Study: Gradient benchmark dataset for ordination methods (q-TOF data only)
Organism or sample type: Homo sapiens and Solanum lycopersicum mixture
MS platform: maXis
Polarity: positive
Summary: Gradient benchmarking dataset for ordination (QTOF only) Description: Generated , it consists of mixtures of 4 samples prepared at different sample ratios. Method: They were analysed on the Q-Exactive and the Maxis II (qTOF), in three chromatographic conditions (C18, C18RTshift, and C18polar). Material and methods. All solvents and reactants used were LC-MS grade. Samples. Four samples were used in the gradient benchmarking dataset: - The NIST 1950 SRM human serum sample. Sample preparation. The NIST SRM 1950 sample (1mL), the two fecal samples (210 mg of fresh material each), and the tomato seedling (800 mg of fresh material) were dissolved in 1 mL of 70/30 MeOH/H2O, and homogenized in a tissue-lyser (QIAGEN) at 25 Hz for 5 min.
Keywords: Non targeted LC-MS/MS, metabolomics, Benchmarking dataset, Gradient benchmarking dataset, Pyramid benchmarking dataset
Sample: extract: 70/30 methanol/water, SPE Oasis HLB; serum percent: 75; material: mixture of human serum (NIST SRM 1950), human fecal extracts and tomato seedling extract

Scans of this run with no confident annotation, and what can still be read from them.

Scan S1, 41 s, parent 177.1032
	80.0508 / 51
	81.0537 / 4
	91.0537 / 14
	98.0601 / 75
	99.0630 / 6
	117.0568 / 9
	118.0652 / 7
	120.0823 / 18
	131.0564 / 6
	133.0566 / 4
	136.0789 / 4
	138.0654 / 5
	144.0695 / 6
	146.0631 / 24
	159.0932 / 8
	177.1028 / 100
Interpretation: Mass differences fit H2O to 159.0932. Small ions: 118.0652 C8H8N+, 91.0537 C7H7+. Commonly read as 91.0537 (benzyl or tropylium), though other structures fit.

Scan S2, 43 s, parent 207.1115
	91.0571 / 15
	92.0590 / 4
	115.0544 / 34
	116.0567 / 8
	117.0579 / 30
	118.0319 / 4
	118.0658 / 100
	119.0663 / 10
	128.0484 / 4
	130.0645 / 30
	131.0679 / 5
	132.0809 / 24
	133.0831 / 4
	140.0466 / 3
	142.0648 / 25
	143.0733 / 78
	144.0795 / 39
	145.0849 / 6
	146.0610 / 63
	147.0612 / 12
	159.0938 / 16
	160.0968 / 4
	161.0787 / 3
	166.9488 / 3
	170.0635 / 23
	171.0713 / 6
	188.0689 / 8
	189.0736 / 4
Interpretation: The ion is C9H16N2NaO2+. Another ion of the same compound would help confirm this.

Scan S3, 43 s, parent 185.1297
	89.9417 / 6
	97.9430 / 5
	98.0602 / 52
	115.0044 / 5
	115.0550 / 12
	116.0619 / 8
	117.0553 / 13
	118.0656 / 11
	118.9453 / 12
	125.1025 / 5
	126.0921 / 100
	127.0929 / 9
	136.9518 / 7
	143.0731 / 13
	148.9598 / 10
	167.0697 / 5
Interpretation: Likely N-[3-(2-oxopyrrolidin-1-yl)propyl]acetamide, CC(=O)NCCCN1CCCC1=O (C9H16N2O2, [M+H]+). Estimated probability 0.75.
Fragment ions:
126.0921: C7H12NO+
118.0656: C8H8N+
98.0602: C5H8NO+
Structure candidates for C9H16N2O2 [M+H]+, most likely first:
N-[3-(2-oxopyrrolidin-1-yl)propyl]acetamide, CC(=O)NCCCN1CCCC1=O (0.75)
other (0.25)

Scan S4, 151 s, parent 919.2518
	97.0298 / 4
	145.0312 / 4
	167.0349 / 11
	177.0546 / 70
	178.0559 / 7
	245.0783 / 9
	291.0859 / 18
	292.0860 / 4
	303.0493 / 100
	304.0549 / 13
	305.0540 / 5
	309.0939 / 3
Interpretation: Ion formula probably C42H47O23+. Another ion of the same compound would help confirm this. Estimated probability 0.89.
Fragment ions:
303.0493: C15H11O7+
291.0859: C15H15O6+
177.0546: C10H9O3+
167.0349: C8H7O4+

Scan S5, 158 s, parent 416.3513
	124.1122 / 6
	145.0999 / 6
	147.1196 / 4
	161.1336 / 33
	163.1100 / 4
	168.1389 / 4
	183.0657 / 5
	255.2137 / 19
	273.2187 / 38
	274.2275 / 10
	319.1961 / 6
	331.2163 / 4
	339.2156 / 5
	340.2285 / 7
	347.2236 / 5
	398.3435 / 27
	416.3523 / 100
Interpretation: The ion is C27H46NO2+. This scan alone may not settle the call.

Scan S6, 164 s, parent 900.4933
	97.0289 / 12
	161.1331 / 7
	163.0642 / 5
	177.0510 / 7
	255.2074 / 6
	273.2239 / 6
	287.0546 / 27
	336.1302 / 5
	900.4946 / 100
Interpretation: Ion formula probably C45H74NO17+. This scan alone may not settle the call. Estimated probability 0.74.
Fragment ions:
900.4946: C45H74NO17+ (precursor)
336.1302: C13H22NO9+
287.0546: C15H11O6+
161.1331: C12H17+
97.0289: C5H5O2+

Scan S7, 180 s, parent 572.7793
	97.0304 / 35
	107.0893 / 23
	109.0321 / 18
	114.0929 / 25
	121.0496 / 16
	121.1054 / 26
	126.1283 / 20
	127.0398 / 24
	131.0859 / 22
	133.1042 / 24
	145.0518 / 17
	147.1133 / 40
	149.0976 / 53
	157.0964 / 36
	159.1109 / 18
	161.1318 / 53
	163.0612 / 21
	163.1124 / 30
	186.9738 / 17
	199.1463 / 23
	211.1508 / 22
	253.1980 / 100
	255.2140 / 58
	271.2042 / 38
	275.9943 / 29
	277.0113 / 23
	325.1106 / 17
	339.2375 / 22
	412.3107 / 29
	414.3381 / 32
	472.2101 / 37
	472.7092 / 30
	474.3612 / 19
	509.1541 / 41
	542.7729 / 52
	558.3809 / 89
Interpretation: Small ions: 163.1124 C11H15O+, 161.1318 C12H17+, 131.0859 C10H11+, 127.0398 C6H7O3+, 126.1283 C8H16N+.

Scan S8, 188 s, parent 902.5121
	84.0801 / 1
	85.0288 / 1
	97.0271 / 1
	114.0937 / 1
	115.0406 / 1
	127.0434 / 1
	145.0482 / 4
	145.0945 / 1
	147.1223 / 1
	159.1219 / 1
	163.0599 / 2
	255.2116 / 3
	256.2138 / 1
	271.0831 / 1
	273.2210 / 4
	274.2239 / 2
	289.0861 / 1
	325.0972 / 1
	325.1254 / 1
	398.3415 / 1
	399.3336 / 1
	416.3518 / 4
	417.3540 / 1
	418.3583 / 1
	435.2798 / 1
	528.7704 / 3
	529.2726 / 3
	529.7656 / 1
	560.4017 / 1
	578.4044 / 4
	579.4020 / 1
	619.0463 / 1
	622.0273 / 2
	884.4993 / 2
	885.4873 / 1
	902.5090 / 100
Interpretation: [M+H]+ of C45H75NO17; a weak lead is CC1CCC2(NC1)OC1CC3C4CCC5CC(OC6OC(CO)C(OC7OC(CO)C(O)C(O)C7OC7OC(CO)C(O)C(O)C7O)C(O)C6O)CCC5(C)C4CCC3(C)C1C2C or something close to it. Likely class: Steroids and steroid derivatives. Estimated probability 0.50.
Fragment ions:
902.5090: C45H76NO17+ (precursor)
885.4873: C45H73O17+
884.4993: C45H74NO16+
578.4044: C33H56NO7+
416.3518: C27H46NO2+
398.3415: C27H44NO+
289.0861: C19H13O3+
273.2210: C19H29O+
271.0831: C15H13NO4+•
255.2116: C19H27+
163.0599: C6H11O5+
85.0288: C4H5O2+
84.0801: C5H10N+
Structure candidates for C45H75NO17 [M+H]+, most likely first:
CC1CCC2(NC1)OC1CC3C4CCC5CC(OC6OC(CO)C(OC7OC(CO)C(O)C(O)C7OC7OC(CO)C(O)C(O)C7O)C(O)C6O)CCC5(C)C4CCC3(C)C1C2C (0.40)
CC1CCC2(NC1)OC1CC3C4CCC5(C)CCC(OC6OC(CO)C(OC7OC(CO)C(O)C(O)C7OC7OC(CO)C(O)C(O)C7O)C(O)C6O)CC5C4CCC3(C)C1C2C (0.05)
CC1CC(O)C2C(C)C3C(CC4C5CCC6CC(OC7OC(CO)C(OC8OC(CO)C(O)C(O)C8OC8OC(CO)C(O)C(O)C8O)C(O)C7O)CCC6(C)C5CCC43C)N2C1 (0.04)
other (0.51)

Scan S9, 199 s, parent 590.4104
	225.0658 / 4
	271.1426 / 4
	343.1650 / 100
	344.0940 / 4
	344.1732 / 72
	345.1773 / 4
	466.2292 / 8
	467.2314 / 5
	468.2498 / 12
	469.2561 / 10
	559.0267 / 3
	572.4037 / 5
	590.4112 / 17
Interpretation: Ranked ion formulas (unconfirmed): C31H60NO7S+ (score 0.63, explains 61%). Top candidate: [M+H]+ of C31H59NO7S.

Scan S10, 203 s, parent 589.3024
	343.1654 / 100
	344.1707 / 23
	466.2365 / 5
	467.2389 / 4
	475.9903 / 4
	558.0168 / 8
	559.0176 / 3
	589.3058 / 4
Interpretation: [M+H]+ of C33H40N4O6; best candidate, uncertain: C=CC1=C(C)C(CC2=NC(=Cc3[nH]c(CC4NC(=O)C(C)=C4CC)c(C)c3CCC(=O)O)C(CCC(=O)O)=C2C)NC1=O. Likely class: Tetrapyrroles and derivatives. Estimated probability 0.53.
Fragment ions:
589.3058: C33H41N4O6+ (precursor)
343.1654: C19H23N2O4+
Structure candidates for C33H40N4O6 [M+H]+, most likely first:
C=CC1=C(C)C(CC2=NC(=Cc3[nH]c(CC4NC(=O)C(C)=C4CC)c(C)c3CCC(=O)O)C(CCC(=O)O)=C2C)NC1=O (0.53)
other (0.47)

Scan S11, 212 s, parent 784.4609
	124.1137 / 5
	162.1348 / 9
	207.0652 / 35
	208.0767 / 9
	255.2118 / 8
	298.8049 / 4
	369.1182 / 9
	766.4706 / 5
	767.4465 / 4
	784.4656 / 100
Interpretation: Ion C44H66NO11+, likely [M+H]+ of C44H65NO11; structure open. Estimated probability 0.87.
Fragment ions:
784.4656: C44H66NO11+ (precursor)
369.1182: C17H21O9+
255.2118: C19H27+
208.0767: C14H10NO+
207.0652: C11H11O4+
Structure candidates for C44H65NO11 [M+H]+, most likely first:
COc1cc(C=CC(=O)OCC2OC(OC3CCC4(C)C(CCC5C4CCC4(C)C5CC5OC6(CCC(C)CN6)C(C)C54)C3)C(O)C(O)C2O)cc(OC)c1O (in silico) (0.20)
other (0.80)

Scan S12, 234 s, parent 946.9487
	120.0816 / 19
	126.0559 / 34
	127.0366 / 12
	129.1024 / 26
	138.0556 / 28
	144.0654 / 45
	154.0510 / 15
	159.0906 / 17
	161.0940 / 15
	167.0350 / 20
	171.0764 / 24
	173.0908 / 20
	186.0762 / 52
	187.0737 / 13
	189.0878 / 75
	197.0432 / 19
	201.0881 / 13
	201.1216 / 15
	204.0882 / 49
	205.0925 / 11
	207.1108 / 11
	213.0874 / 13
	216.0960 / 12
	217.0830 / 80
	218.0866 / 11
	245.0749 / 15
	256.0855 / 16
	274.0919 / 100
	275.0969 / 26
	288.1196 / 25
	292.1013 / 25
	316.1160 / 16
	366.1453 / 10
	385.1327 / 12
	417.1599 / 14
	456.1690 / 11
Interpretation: Small ions: 171.0764 C7H11N2O3+, 144.0654 C6H10NO3+, 138.0556 C7H8NO2+, 129.1024 C6H13N2O+, 126.0559 C6H8NO2+, 120.0816 C8H10N+. Commonly read as 120.0816 (phenylalanine immonium), though other structures fit.

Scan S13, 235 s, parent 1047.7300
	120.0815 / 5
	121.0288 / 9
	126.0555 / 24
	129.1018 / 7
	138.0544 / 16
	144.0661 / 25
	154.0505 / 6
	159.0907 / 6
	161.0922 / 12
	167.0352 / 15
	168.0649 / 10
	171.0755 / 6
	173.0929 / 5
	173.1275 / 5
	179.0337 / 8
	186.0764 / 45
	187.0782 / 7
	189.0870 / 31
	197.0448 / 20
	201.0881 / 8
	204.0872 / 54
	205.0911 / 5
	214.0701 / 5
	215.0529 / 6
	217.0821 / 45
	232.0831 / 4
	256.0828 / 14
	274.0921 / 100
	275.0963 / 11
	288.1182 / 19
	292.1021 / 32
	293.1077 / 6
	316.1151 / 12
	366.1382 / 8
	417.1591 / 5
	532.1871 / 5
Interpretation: Ion formula probably C55H103N2O16+. Estimated probability 0.58.
Fragment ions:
366.1382: C14H24NO10+
316.1151: C14H20O8+•
292.1021: C11H18NO8+
274.0921: C11H16NO7+
256.0828: C11H14NO6+
217.0821: C8H13N2O5+
214.0701: C9H12NO5+
204.0872: C8H14NO5+
201.0881: C8H13N2O4+
197.0448: C9H9O5+
189.0870: C7H13N2O4+
186.0764: C8H12NO4+
179.0337: C9H7O4+
173.0929: C7H13N2O3+
168.0649: C8H10NO3+
161.0922: C6H13N2O3+
154.0505: C7H8NO3+
144.0661: C6H10NO3+
138.0544: C7H8NO2+
129.1018: C6H13N2O+
126.0555: C6H8NO2+
121.0288: C7H5O2+
120.0815: C8H10N+
Structure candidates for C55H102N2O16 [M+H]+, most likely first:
GM4 d18:1/20:0, CCCCCCCCCCCCCC=CC(O)C(COC1OC(CO)C(O)C(OC2(C(=O)O)CC(O)C(NC(C)=O)C(C(O)C(O)CO)O2)C1O)NC(=O)CCCCCCCCCCCCCCCCCCC (0.16)
GM4 d20:1/18:0, CCCCCCCCCCCCCCCC=CC(O)C(COC1OC(CO)C(O)C(OC2(C(=O)O)CC(O)C(NC(C)=O)C(C(O)C(O)CO)O2)C1O)NC(=O)CCCCCCCCCCCCCCCCC (0.06)
other (0.78)

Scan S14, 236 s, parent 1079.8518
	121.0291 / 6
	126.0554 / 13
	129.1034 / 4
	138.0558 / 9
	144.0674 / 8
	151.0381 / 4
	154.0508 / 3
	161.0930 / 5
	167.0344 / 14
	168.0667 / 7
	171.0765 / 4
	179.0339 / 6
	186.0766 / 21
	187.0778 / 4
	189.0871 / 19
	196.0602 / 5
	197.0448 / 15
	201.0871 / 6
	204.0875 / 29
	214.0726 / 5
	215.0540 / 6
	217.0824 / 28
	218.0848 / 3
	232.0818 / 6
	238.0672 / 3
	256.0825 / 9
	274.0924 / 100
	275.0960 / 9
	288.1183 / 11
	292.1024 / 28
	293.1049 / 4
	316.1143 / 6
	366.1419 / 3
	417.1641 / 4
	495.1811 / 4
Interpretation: Small ions: 138.0558 C7H8NO2+, 126.0554 C6H8NO2+.

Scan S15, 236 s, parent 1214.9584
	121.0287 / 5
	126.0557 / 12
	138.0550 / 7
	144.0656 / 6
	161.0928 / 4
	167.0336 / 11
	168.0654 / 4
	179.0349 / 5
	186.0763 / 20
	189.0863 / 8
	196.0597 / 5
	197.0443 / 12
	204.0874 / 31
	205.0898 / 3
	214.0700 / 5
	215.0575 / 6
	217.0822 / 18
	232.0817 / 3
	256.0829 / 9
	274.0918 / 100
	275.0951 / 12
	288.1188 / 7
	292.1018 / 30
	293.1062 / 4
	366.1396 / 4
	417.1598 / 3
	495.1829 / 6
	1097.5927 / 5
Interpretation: Small ions: 144.0656 C6H10NO3+, 126.0557 C6H8NO2+.

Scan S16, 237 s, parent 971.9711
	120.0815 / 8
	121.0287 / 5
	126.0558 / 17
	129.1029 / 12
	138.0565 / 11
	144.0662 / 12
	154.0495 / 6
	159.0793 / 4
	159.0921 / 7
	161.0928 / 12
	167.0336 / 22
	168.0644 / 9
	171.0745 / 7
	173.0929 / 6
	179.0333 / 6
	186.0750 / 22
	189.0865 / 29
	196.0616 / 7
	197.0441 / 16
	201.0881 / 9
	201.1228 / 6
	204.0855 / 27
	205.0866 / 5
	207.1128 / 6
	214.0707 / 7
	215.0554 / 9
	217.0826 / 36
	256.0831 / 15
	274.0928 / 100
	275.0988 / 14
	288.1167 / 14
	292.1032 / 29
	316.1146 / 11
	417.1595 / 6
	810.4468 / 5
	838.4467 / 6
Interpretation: Small ions: 159.0921 C10H11N2+, 144.0662 C6H10NO3+, 129.1029 C6H13N2O+, 126.0558 C6H8NO2+, 120.0815 C8H10N+.
